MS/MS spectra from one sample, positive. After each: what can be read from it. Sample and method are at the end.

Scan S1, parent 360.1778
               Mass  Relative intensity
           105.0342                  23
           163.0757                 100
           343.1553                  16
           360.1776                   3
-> [M+NH4]+ of C20H22O5; a weak lead is Di(propylene glycol) dibenzoate, CC(COCC(C)OC(=O)c1ccccc1)OC(=O)c1ccccc1 or something close to it. Elutes at 1.0 min.
Structure candidates for C20H22O5 [M+NH4]+, most likely first: Di(propylene glycol) dibenzoate, CC(COCC(C)OC(=O)c1ccccc1)OC(=O)c1ccccc1, p=40% | 3-(3-benzoyloxypropoxy)propyl benzoate, O=C(OCCCOCCCOC(=O)c1ccccc1)c1ccccc1, p=8% | 2-(2-benzoyloxypropoxy)propyl benzoate, CC(COC(=O)c1ccccc1)OCC(C)OC(=O)c1ccccc1, p=4% | 2-(1-benzoyloxypropan-2-yloxy)propyl benzoate, CC(COC(=O)c1ccccc1)OC(C)COC(=O)c1ccccc1, p=3% | something else, p=45%
Annotated peaks: 360.1776 precursor | 343.1553 C20H23O5+ (NH3 lost) | 163.0757 C10H11O2+ (C10H15NO3 lost) | 105.0342 C7H5O+

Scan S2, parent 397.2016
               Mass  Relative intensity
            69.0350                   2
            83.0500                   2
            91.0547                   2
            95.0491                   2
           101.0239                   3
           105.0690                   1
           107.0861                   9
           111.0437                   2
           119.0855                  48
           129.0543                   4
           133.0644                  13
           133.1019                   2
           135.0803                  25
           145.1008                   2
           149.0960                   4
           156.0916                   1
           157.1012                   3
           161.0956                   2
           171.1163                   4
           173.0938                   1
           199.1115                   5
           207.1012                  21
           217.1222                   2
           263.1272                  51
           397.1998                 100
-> Ion formula probably C24H29O5+. Elutes at 1.2 min.
Structure candidates for C24H30O6 [M+H-H2O]+, most likely first: Dimethyldibenzylidene sorbitol, Cc1ccc(C2OC3COC(c4ccc(C)c(C)c4)OC3C(C(O)CO)O2)cc1C, p=10% | Cc1cc(C)cc(C2OC3COC(c4cc(C)cc(C)c4)OC3C(C(O)CO)O2)c1, p=3% | something else, p=87%
Annotated peaks: 397.1998 precursor | 263.1272 C15H19O4+ (C9H10O lost) | 207.1012 C12H15O3+ (C12H14O2 lost) | 199.1115 C14H15O+ (C10H14O4 lost) | 171.1163 C13H15+ | 161.0956 C11H13O+ | 157.1012 C12H13+ | 149.0960 C10H13O+ | 145.1008 C11H13+ | 135.0803 C9H11O+ | 133.1019 C10H13+ | 133.0644 C9H9O+ | 129.0543 C6H9O3+ | 119.0855 C9H11+ | 111.0437 C6H7O2+ | 107.0861 C8H11+ | 101.0239 C4H5O3+

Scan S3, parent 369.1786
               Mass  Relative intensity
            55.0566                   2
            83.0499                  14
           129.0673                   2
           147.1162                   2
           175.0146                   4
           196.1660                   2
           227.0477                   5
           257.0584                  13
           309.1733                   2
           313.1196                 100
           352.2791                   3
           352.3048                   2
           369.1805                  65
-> Ion formula probably C21H25N2O4+. This scan alone may not settle the call. Elutes at 0.8 min.
Annotated peaks: 369.1805 precursor | 313.1196 C17H17N2O4+ (C4H8 lost) | 83.0499 C5H7O+

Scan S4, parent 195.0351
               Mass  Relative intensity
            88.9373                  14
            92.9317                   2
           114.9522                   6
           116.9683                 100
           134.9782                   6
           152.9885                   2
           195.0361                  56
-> Likely inorganic or metal-containing ion. Elutes at 1.0 min.

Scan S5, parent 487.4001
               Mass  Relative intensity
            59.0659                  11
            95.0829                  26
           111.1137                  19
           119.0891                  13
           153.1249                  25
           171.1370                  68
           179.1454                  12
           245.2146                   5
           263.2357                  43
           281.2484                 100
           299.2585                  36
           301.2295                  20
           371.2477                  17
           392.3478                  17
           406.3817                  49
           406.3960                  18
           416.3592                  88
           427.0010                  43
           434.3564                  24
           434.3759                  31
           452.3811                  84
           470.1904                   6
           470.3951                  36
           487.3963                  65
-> Ion formula probably C28H55O6+. This scan alone may not settle the call. Elutes at 1.1 min.

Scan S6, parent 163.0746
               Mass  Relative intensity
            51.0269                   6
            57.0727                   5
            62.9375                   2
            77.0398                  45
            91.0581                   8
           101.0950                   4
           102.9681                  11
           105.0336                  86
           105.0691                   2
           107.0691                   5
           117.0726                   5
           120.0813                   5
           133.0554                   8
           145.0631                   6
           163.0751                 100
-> Ion formula probably C10H11O2+. This scan alone may not settle the call. Elutes at 1.0 min.
Structure candidates, most likely first: Benzoylacetone, CC(=O)CC(=O)c1ccccc1 as [M+H]+, p=18% | Allyl benzoate, C=CCOC(=O)c1ccccc1 as [M+H]+, p=8% | 3-hydroxypropyl benzoate, O=C(OCCCO)c1ccccc1 as [M+H-H2O]+, p=4% | something else, p=70%
Annotated peaks: 163.0751 precursor | 105.0336 C7H5O+ (C3H6O lost)

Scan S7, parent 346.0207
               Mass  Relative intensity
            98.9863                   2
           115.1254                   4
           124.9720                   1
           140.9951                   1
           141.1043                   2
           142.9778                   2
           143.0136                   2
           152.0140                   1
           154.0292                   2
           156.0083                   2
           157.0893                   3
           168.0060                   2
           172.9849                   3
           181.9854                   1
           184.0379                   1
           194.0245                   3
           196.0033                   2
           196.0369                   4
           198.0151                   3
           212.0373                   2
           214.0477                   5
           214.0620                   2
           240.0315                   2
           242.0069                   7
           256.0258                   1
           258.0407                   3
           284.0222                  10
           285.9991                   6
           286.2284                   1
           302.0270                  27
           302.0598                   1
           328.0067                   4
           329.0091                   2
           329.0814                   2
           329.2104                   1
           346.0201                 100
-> Likely metal adduct ion. Elutes at 1.1 min.

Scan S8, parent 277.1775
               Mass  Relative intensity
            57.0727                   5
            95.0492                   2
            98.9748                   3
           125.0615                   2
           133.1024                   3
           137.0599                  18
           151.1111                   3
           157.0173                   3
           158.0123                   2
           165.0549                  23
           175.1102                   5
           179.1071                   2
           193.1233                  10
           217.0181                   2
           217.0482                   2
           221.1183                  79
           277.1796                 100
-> Ion formula probably C17H25O3+. Elutes at 0.8 min.
Annotated peaks: 277.1796 precursor | 221.1183 C13H17O3+ (C4H8 lost) | 193.1233 C12H17O2+ (C5H8O lost) | 165.0549 C9H9O3+ (C8H16 lost) | 151.1111 C10H15O+ (C7H10O2 lost) | 137.0599 C8H9O2+ (C9H16O lost)

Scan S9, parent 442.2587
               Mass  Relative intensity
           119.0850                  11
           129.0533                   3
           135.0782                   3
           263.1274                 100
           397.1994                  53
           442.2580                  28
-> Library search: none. Tentative formulas, best first: C26H36NO5+, score 0.75. If C26H36NO5+: peaks explained: 397.1994 C24H29O5+, 263.1274 C15H19O4+, 119.0850 C9H11+. Elutes at 1.1 min.

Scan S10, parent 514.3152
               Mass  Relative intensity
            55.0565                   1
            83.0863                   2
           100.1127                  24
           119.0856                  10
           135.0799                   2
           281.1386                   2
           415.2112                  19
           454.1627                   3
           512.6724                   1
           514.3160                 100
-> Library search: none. Tentative formulas, best first: C30H44NO6+, score 0.52. If C30H44NO6+: fragments: 415.2112 C24H31O6+, 281.1386 C15H21O5+, 135.0799 C9H11O+, 119.0856 C9H11+, 100.1127 C6H14N+, 83.0863 C6H11+. Elutes at 0.8 min.

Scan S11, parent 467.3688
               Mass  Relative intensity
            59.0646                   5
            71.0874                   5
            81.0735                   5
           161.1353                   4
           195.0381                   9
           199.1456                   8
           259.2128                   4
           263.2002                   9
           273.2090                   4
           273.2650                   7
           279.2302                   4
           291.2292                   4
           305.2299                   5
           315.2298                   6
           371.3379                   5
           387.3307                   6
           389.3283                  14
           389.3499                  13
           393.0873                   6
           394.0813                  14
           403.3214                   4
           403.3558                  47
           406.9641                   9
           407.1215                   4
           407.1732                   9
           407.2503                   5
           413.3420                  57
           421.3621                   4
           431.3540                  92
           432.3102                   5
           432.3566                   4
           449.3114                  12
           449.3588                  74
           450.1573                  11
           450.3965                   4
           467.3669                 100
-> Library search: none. No confident formula. Losses from the precursor: H2O to 449.3588, CH2O2 + H2O to 403.3558. Elutes at 1.0 min.

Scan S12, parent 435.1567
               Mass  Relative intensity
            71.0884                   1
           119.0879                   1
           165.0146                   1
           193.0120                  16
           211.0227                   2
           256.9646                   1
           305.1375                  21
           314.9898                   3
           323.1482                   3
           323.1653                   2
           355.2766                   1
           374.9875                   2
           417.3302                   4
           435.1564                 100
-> Ion formula probably C24H28KO5+. Another ion of the same compound would help confirm this. Elutes at 1.2 min.

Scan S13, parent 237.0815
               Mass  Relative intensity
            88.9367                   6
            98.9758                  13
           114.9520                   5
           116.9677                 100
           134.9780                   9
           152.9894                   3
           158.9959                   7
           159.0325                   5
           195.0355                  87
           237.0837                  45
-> Reads as calcium adduct ion (CaC8H21O3S+). Elutes at 1.1 min.

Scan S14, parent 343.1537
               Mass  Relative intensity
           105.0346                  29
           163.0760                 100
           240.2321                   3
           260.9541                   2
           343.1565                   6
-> [M+H]+ of C20H22O5; best candidate, uncertain: Di(propylene glycol) dibenzoate, CC(COCC(C)OC(=O)c1ccccc1)OC(=O)c1ccccc1. Elutes at 1.0 min.
Structure candidates for C20H22O5 [M+H]+, most likely first: Di(propylene glycol) dibenzoate, CC(COCC(C)OC(=O)c1ccccc1)OC(=O)c1ccccc1, p=69% | 2-(2-benzoyloxypropoxy)propyl benzoate, CC(COC(=O)c1ccccc1)OCC(C)OC(=O)c1ccccc1, p=9% | 3-(3-benzoyloxypropoxy)propyl benzoate, O=C(OCCCOCCCOC(=O)c1ccccc1)c1ccccc1, p=8% | 2-(1-benzoyloxypropan-2-yloxy)propyl benzoate, CC(COC(=O)c1ccccc1)OC(C)COC(=O)c1ccccc1, p=8% | something else, p=6%
Annotated peaks: 343.1565 precursor | 163.0760 C10H11O2+ (C10H12O3 lost) | 105.0346 C7H5O+

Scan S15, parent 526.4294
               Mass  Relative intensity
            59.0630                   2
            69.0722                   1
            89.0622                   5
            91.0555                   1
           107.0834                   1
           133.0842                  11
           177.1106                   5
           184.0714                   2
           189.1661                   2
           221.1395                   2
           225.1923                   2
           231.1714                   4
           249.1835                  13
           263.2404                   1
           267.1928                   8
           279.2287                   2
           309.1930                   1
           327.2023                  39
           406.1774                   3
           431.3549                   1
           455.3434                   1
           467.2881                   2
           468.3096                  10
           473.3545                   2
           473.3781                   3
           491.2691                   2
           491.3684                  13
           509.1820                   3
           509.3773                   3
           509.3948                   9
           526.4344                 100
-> Composition C27H60NO8+; not identified further. This scan alone may not settle the call. Elutes at 1.1 min.

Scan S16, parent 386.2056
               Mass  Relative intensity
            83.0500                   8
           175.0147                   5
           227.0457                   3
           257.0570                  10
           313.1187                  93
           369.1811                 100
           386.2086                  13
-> Ion formula probably C19H33NO5P+. Elutes at 0.8 min.
Annotated peaks: 386.2086 precursor | 369.1811 C19H30O5P+ (NH3 lost) | 313.1187 C15H22O5P+ (C4H11N lost) | 257.0570 C11H14O5P+ (C8H19N lost) | 175.0147 C6H8O4P+ | 83.0500 C5H7O+

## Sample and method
Sample origin: Homo sapiens
This injection: method: positive mode QTOF; clinical group: healthy control; material: fasted plasma
Title: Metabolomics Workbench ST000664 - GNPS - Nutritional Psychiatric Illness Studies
Keywords: Metabolomics Workbench, ST000664, MS analysis
Accession: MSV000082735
